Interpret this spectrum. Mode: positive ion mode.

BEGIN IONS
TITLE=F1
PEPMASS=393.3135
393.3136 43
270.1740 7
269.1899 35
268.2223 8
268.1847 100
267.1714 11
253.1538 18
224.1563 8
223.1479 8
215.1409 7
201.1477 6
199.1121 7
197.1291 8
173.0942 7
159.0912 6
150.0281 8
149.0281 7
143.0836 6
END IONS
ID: Ion formula probably C28H41O+. Retention 541 s.

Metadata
Organism: Trachymyrmex septentrionalis fungus garden (with Leucoagaricus fungus)
Instrument: maXis
Method: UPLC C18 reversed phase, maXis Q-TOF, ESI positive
Health: healthy
Latitude and longitude as deposited: 33.08 N, 81.77 W
Setting: Georgia (colony collection site)
Extract: dichloromethane-methanol 2:1
Material: fungus garden
Data set: Fungus-growing T. septentrionalis Gardens Extracts LC-MS/MS
Accession: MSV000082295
